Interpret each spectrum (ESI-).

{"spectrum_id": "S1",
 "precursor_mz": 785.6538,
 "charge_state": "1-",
 "ions": [[121.0300,12,"C7H5O2-"],[140.0117,35,"C2H7NO4P-"],[152.0560,7],[527.4055,8],[664.6340,6],[785.6528,100,"precursor"]]}
Annotation: Probably PE-Cer 43:1;O2, C45H91N2O6P, as [M-H]-. Eluted at 18.5 min. Collision energy 30.

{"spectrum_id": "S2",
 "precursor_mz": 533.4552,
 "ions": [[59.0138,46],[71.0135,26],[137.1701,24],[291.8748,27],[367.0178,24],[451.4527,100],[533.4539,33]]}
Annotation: Not annotated. The spectrum may be mixed. Eluted at 18.6 min. Collision energy 30.

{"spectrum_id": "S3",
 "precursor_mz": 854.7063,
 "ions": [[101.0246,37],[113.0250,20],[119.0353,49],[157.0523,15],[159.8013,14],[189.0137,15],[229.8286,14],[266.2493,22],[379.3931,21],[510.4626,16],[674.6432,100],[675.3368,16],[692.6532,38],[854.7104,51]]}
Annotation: Losses from the precursor: C6H10O5 to 692.6532, C6H12O6 to 674.6432. Eluted at 18.7 min. Collision energy 30.

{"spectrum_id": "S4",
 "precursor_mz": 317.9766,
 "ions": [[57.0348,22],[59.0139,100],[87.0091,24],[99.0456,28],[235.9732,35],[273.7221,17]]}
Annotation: No annotation. The spectrum may be mixed. Eluted at 18.7 min. Collision energy 30.

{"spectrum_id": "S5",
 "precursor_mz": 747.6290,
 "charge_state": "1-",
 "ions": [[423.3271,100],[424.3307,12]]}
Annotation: Candidate ion formulas, none certain: C50H83O4- (55% of fragment height). Top candidate: [M-H]- of C50H84O4. Eluted at 19.0 min. Collision energy 30.

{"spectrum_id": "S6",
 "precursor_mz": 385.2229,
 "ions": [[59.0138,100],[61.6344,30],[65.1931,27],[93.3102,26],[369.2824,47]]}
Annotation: Ion formula C20H33O7-; adduct and structure open. Another ion of the same compound would help confirm this. The spectrum may be mixed. Eluted at 19.3 min. Collision energy 30.

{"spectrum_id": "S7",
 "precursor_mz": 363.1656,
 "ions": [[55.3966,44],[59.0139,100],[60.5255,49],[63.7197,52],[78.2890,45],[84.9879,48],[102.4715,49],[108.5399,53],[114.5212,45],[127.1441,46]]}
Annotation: Ion formula C16H27O9-; adduct and structure open. Another ion of the same compound would help confirm this. Some main peaks are unassigned, so the spectrum may be mixed. The spectrum may be mixed. Eluted at 19.4 min. Collision energy 30.

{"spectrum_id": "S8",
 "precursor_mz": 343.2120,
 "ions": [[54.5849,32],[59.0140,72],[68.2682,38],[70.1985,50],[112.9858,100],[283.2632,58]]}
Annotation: Ion formula C18H31O6-; adduct and structure open. A better scan would help confirm this. Some main peaks are unassigned, so the spectrum may be mixed. The spectrum may be mixed. Eluted at 20.1 min. Collision energy 30.

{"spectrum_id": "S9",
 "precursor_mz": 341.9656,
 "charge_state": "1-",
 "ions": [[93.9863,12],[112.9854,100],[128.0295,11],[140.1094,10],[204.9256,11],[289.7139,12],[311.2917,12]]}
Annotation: Reads as inorganic or metal-containing ion. The spectrum may be mixed. Eluted at 20.4 min. Collision energy 30.

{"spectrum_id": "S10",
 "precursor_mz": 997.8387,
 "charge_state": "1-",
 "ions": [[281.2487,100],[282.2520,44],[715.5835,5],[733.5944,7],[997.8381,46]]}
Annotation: [M-H]- of C59H116NO8P; a weak lead is CCCCCCC=CCCCCCCCCCC(=O)OC(COCCCCCCCCCCCCCCCCCCCCCC)COP(=O)(O)OCCNC(=O)CCCCCCCCCCCCC or something close to it. Class: Glycerophospholipids. What was isolated is the M+1 isotope of that ion. Eluted at 20.5 min. Collision energy 30.

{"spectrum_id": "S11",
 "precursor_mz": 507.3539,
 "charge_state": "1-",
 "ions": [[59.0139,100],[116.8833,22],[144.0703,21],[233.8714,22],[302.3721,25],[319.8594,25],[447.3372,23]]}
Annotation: Candidate ion formulas, none certain: C26H51O9- (26% of fragment height). Eluted at 20.6 min. Collision energy 30.

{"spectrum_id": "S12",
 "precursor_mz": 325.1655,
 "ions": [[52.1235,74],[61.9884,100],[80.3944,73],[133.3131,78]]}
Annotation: Ion formula probably C17H25O6-. A better scan would help confirm this. Some main peaks are unassigned, so the spectrum may be mixed. The spectrum may be mixed. Eluted at 22.5 min. Collision energy 30.

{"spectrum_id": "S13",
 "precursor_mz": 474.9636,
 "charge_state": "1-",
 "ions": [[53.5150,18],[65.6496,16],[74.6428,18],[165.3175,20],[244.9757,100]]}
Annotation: Reads as inorganic or metal-containing ion. A better scan would help confirm this. The spectrum may be mixed. Eluted at 22.7 min. Collision energy 30.

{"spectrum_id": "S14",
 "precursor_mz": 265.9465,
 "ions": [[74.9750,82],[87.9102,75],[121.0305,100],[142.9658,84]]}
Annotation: Reads as inorganic or metal-containing ion. The spectrum may be mixed. Eluted at 23.0 min. Collision energy 30.

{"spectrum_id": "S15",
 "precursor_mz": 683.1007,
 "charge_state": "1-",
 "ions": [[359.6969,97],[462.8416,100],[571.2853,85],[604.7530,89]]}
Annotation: Reads as inorganic or metal-containing ion. Eluted at 25.2 min. Collision energy 30.

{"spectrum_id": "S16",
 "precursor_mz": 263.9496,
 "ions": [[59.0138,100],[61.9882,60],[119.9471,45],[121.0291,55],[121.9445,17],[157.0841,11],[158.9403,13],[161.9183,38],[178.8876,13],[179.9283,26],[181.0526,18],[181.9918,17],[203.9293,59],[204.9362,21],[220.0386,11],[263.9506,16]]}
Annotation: Losses from the precursor: C2H4O2 to 203.9293. Eluted at 26.0 min. Collision energy 30.

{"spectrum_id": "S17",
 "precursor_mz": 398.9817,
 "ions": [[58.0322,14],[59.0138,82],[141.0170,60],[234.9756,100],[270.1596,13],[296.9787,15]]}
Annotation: Unassigned. The spectrum may be mixed. Eluted at 26.3 min. Collision energy 30.

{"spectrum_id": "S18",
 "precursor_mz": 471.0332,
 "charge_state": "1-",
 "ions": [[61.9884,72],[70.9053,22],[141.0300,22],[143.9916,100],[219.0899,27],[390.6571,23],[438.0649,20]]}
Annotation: Candidate ion formulas, none certain: C12H17N4O12P2- (56% of fragment height). The spectrum may be mixed. Eluted at 26.4 min. Collision energy 30.

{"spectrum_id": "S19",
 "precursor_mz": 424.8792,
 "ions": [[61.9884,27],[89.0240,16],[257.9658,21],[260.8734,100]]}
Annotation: Reads as inorganic or metal-containing ion. Eluted at 26.5 min. Collision energy 30.

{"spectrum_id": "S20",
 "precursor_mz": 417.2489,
 "ions": [[50.9532,18],[59.0138,100,"C2H3O2-"],[101.0087,18],[273.1494,17],[380.1630,17]]}
Annotation: Ion formula probably C21H37O8-. The spectrum may be mixed. Eluted at 27.4 min. Collision energy 30.

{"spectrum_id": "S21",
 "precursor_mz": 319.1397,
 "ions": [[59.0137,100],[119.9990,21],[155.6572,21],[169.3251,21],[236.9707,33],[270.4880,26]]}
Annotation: Ion formula probably C14H23O8-. Some main peaks are unassigned, so the spectrum may be mixed. The spectrum may be mixed. Eluted at 27.4 min. Collision energy 30.

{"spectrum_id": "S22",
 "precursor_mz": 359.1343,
 "ions": [[59.0137,100,"C2H3O2-"],[81.0862,16],[82.9608,18],[217.0057,20],[251.2422,15],[270.0679,14]]}
Annotation: Ion formula probably C16H23O9-. The spectrum may be mixed. Eluted at 27.9 min. Collision energy 30.

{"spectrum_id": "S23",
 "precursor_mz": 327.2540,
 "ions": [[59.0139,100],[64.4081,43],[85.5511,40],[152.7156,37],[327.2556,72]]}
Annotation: Ion formula probably C19H35O4-. Another ion of the same compound would help confirm this. The spectrum may be mixed. Eluted at 28.6 min. Collision energy 30.

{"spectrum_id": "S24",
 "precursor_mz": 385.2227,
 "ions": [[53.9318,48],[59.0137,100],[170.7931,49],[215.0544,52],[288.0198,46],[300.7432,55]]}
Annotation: Ion formula probably C20H33O7-. Another ion of the same compound would help confirm this. Some main peaks are unassigned, so the spectrum may be mixed. The spectrum may be mixed. Eluted at 28.8 min. Collision energy 30.

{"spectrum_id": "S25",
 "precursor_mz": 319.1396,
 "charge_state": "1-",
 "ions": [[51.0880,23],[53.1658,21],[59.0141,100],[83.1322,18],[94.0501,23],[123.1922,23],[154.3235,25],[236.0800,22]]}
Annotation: Ion formula C14H23O8-; adduct and structure open. Some main peaks are unassigned, so the spectrum may be mixed. The spectrum may be mixed. Eluted at 29.2 min. Collision energy 30.

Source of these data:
Source: Caenorhabditis elegans
Instrument: Thermo Orbitrap ID-X Tribrid
Run details: genotype: osm-8(dr170) ptr-23(dr180) double mutant; material: whole worms (day 1 adults); method: negative mode lipidomics, C18; medium: NGM plates with OP50, 51 mM NaCl; time: day 1 adult; sample source: C.Elegans tissue
Study: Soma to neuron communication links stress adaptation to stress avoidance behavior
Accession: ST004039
